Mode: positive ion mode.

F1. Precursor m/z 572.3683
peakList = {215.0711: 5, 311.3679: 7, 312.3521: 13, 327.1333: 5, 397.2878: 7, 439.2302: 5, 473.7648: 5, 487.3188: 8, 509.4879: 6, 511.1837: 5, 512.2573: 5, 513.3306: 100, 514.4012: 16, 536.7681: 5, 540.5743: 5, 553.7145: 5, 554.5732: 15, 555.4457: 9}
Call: Tentatively the lipid LPC 20:1 (C28H56NO7P, [M+Na]+). This ion alone may not settle the call. (p = 0.52). It comes off at 1465 s.
Peak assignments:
311.3679 C22H47+
327.1333 C14H25NaO5P+
397.2878 C23H42O3P+
487.3188 C26H48O6P+
513.3306 C26H51NaO6P+

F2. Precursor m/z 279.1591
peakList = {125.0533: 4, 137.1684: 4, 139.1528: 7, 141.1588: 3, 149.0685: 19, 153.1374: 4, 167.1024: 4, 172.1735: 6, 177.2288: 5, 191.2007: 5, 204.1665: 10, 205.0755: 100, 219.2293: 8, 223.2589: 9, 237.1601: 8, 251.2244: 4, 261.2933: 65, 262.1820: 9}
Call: The ion is C16H23O4+. A better scan would help confirm this. Some main peaks are unassigned, so the spectrum may be mixed. It comes off at 1471 s.

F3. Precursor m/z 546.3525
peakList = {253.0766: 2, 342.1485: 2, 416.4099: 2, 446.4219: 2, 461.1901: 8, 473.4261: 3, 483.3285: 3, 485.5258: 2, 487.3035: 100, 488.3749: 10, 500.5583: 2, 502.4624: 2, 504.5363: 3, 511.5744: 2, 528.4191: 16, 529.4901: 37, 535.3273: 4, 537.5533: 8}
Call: Likely the lipid LPC 18:0 (C26H54NO7P, [M+Na]+). This ion alone may not settle the call. (p = 0.84). It comes off at 1474 s.

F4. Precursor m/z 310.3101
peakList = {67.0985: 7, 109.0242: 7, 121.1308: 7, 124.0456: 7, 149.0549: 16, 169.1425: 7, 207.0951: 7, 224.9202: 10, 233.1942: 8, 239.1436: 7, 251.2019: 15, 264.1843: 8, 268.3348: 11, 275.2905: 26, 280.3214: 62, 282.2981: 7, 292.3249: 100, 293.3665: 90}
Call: Best ion formula, uncertain: C20H40NO+. A better scan would help confirm this. It comes off at 1488 s.

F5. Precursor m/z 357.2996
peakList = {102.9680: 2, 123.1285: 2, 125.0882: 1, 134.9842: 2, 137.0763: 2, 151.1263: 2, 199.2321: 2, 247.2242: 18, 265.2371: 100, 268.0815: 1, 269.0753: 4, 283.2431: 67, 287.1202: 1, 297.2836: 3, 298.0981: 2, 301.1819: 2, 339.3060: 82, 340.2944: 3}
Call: The ion is C21H41O4+. A better scan would help confirm this. It comes off at 1491 s.

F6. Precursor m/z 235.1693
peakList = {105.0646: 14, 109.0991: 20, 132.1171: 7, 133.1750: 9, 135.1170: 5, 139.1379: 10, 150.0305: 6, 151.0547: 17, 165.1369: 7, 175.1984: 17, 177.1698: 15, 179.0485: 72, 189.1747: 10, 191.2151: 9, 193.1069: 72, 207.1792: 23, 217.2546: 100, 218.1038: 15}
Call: Fragments with one fitting formula: 135.1170 C10H15+. It comes off at 1508 s.

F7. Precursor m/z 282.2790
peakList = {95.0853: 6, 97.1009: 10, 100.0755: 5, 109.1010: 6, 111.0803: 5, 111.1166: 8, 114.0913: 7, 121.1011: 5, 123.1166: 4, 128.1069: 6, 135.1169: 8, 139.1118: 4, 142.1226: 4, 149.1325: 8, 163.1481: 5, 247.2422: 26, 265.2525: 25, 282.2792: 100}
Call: Tentatively the lipid FA 18:1 amide (C18H35NO, [M+H]+). (p = 0.61). It comes off at 1509 s.
Peak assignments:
95.0853 C7H11+
97.1009 C7H13+
100.0755 C5H10NO+
109.1010 C8H13+
111.0803 C7H11O+
111.1166 C8H15+
114.0913 C6H12NO+
121.1011 C9H13+
123.1166 C9H15+
128.1069 C7H14NO+
135.1169 C10H15+
139.1118 C9H15O+
142.1226 C8H16NO+
149.1325 C11H17+
247.2422 C18H31+
265.2525 C18H33O+
282.2792 C18H36NO+ precursor

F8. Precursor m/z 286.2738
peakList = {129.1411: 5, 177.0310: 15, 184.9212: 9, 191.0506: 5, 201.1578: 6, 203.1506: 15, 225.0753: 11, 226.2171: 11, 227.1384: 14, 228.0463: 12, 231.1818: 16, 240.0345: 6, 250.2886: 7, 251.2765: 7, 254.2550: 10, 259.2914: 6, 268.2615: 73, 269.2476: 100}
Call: The ion is C17H36NO2+. It comes off at 1526 s.

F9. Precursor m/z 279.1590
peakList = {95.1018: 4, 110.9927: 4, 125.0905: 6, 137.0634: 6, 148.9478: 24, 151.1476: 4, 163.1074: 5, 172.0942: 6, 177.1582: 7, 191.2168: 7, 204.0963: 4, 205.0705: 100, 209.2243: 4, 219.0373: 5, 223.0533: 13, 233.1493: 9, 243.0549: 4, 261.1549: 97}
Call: The ion is C16H23O4+. A better scan would help confirm this. Some main peaks are unassigned, so the spectrum may be mixed. It comes off at 1530 s.

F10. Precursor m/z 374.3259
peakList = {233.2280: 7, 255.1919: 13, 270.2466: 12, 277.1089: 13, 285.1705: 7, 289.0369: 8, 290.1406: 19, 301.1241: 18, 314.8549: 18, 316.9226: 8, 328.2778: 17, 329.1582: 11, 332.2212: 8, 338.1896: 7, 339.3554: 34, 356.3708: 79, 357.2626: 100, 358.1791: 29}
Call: Best ion formula, uncertain: C21H44NO4+. It comes off at 1533 s.

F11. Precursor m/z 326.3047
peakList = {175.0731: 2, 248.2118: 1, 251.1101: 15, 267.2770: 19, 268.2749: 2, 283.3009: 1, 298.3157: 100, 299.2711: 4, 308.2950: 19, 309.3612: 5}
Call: The ion is C20H40NO2+. A better scan would help confirm this. Some main peaks are unassigned, so the spectrum may be mixed. It comes off at 1534 s.

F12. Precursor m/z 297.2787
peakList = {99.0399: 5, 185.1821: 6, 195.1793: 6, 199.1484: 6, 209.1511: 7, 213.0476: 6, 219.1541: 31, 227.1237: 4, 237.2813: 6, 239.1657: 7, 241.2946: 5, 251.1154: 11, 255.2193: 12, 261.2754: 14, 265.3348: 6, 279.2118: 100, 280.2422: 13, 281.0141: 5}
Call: Best ion formula, uncertain: C19H37O2+. A better scan would help confirm this. Some main peaks are unassigned, so the spectrum may be mixed. It comes off at 1535 s.

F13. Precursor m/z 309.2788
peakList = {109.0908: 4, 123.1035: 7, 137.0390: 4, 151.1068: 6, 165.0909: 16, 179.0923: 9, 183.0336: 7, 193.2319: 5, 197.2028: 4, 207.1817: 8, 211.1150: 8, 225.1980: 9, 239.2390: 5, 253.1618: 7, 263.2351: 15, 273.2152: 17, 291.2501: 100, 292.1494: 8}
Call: The ion is C20H37O2+. A better scan would help confirm this. Some main peaks are unassigned, so the spectrum may be mixed. It comes off at 1538 s.

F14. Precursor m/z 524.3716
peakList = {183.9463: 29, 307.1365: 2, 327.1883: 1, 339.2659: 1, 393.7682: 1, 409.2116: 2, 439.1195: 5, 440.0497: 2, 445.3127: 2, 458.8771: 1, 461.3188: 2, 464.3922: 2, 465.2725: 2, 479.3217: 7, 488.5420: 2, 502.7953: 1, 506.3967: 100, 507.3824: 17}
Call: The ion is C26H55NO7P+. A better scan would help confirm this. Some main peaks are unassigned, so the spectrum may be mixed. It comes off at 1539 s.

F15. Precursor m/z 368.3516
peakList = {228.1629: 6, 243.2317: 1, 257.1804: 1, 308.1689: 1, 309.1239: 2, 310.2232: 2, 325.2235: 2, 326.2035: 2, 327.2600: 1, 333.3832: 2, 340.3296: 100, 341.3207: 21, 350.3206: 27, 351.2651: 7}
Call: Best ion formula, uncertain: C23H46NO2+. A better scan would help confirm this. Some main peaks are unassigned, so the spectrum may be mixed. It comes off at 1562 s.

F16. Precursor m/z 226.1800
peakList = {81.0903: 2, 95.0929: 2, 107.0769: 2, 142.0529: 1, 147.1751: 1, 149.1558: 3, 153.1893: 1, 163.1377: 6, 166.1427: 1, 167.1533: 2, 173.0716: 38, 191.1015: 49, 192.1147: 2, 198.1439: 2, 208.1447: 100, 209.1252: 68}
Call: The ion is C13H24NO2+. A better scan would help confirm this. Some main peaks are unassigned, so the spectrum may be mixed. It comes off at 1566 s.

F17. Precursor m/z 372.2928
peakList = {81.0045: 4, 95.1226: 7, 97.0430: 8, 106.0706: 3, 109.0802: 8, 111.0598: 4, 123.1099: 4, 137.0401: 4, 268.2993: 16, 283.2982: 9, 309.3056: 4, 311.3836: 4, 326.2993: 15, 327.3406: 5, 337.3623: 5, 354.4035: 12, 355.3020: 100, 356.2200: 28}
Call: The ion is C21H42NO2S+. A better scan would help confirm this. It comes off at 1567 s.

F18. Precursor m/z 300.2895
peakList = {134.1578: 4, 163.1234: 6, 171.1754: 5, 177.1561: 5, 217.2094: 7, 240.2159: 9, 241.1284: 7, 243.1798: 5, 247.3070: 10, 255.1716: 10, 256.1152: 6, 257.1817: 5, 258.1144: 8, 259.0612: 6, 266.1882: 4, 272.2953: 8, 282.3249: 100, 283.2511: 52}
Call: Best ion formula, uncertain: C18H38NO2+. It comes off at 1570 s.

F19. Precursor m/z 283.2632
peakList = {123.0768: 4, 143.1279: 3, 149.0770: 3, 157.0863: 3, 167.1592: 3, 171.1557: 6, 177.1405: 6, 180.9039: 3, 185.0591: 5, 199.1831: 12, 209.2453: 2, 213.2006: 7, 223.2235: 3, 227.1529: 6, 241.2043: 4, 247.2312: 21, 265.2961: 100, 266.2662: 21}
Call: Best ion formula, uncertain: C18H35O2+. A better scan would help confirm this. Some main peaks are unassigned, so the spectrum may be mixed. It comes off at 1578 s.

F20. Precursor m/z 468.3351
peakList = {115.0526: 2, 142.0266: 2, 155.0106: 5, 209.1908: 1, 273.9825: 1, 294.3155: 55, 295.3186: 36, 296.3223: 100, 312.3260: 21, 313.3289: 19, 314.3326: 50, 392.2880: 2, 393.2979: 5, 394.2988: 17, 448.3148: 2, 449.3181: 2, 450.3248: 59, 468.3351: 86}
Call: Best ion formula, uncertain: C23H49NO6P+. What was isolated is the M+2 isotope of that ion. It comes off at 1583 s.

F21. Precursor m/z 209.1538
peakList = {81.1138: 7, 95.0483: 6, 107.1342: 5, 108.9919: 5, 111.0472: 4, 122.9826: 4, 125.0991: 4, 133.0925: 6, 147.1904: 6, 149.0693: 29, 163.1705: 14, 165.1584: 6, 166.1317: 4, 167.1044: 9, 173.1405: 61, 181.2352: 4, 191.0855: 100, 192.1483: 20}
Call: The ion is C13H21O2+. A better scan would help confirm this. Some main peaks are unassigned, so the spectrum may be mixed. It comes off at 1588 s.

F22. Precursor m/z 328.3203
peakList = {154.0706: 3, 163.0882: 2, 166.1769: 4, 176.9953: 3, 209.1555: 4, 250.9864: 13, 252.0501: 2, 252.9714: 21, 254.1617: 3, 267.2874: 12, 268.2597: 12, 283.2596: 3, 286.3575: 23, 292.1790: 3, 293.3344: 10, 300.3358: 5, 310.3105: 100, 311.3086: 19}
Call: The ion is C20H42NO2+. It comes off at 1589 s.

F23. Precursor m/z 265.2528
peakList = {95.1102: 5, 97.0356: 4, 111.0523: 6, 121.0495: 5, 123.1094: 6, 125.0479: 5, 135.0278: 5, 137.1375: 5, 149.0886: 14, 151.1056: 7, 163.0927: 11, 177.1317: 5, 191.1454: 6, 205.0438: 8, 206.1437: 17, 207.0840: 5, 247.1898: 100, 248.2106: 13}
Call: The ion is C18H33O+. A better scan would help confirm this. Some main peaks are unassigned, so the spectrum may be mixed. It comes off at 1597 s.

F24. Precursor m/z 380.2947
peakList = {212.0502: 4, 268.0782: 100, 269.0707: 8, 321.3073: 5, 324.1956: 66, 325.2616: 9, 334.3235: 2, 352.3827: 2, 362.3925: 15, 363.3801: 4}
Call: The ion is C26H38NO+. A better scan would help confirm this. It comes off at 1611 s.

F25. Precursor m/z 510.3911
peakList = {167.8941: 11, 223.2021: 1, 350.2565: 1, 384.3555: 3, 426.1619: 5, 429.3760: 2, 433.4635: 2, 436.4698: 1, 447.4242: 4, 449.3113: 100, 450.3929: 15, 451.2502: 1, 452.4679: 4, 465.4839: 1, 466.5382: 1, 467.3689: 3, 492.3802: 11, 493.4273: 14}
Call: The ion is C26H57NO6P+. A better scan would help confirm this. Some main peaks are unassigned, so the spectrum may be mixed. It comes off at 1623 s.

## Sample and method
Sample origin: Homo sapiens
Acquired on: LTQ Orbitrap Velos
Study design: Human Calu-3 2B4 lung cells were mock-treated or infected with MERS-CoV variants (icMERS, RFP-reporter, and deletion mutants delta16, delta35, delta4b) and sampled over a time course. Lipid extracts were analysed to study the host lipidome response to infection.
Material: Calu-3 2B4 cells
Time: 0 hours
Method: lipidomics, positive mode
Treatment: MERS-CoV expressing RFP infection
Study: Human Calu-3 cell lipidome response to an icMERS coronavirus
